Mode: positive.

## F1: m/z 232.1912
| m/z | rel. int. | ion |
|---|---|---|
| 55.019 | 16 | C3H3O+ (loss of C9H23NO2) |
| 55.055 | 69 | C4H7+ (loss of C8H19NO3) |
| 57.071 | 43 | C4H9+ (loss of C8H17NO3) |
| 67.055 | 29 | C5H7+ (loss of C7H19NO3) |
| 69.071 | 100 | C5H9+ (loss of C7H17NO3) |
| 72.045 | 81 | C3H6NO+ (loss of C9H20O2) |
| 72.082 | 24 | C4H10N+ (loss of C8H16O3) |
| 81.071 | 46 | C6H9+ (loss of C6H17NO3) |
| 83.086 | 58 | C6H11+ (loss of C6H15NO3) |
| 95.086 | 20 | C7H11+ (loss of C5H15NO3) |
Ion C12H26NO3+, likely [M+H]+ of C12H25NO3; structure open. RT = 6.6 min

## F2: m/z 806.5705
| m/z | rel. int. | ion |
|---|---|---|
| 60.082 | 21 | C3H10N+ |
| 71.074 | 9 |  |
| 81.071 | 3 |  |
| 86.097 | 61 | C5H12N+ |
| 98.985 | 4 | H4O4P+ |
| 104.108 | 3 |  |
| 125.000 | 28 | C2H6O4P+ |
| 146.982 | 4 |  |
| 184.074 | 100 | C5H15NO4P+ |
| 806.570 | 10 | precursor |
Likely the lipid PC 38:6 (C46H80NO8P, [M+H]+). RT = 10.0 min

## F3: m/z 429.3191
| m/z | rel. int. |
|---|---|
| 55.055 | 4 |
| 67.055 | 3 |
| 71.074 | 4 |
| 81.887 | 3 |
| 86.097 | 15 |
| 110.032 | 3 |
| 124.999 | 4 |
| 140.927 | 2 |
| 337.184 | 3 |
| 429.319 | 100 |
Fragments with one fitting formula: 86.097 C5H12N+, 67.055 C5H7+, 55.055 C4H7+. Commonly read as 86.097 (leucine or isoleucine immonium), though other structures fit. No confident formula. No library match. RT = 13.2 min

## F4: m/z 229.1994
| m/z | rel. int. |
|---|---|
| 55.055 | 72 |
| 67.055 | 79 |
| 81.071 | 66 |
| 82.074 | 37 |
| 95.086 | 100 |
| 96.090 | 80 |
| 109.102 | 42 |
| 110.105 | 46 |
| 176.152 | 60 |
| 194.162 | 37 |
The ion is C13H26NO2+. What was isolated is the M+1 isotope of that ion. RT = 14.6 min

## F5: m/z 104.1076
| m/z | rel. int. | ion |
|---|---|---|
| 58.066 | 4 | C3H8N+ (loss of C2H6O) |
| 60.082 | 30 | C3H10N+ (loss of C2H4O) |
| 64.017 | 10 |  |
| 104.108 | 100 | precursor |
Best ion formula, uncertain: C5H14NO+. May be an in-source fragment. RT = 15.5 min

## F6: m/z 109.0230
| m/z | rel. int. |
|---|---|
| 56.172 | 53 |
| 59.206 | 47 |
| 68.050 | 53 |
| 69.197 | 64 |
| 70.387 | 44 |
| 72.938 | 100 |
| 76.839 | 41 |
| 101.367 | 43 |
Likely inorganic or metal-containing ion. A better scan would help confirm this. RT = 15.7 min

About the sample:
Sample origin: Mus musculus
MS platform: Q Exactive
Preparation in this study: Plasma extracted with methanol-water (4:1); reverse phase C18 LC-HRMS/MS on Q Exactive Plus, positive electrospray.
Sample metadata: health: healthy; method: C18 positive, Q Exactive Plus; strain: C57Bl/6j; treatment: prebiotic; material: blood plasma; extract: methanol-water (4:1)
Dataset: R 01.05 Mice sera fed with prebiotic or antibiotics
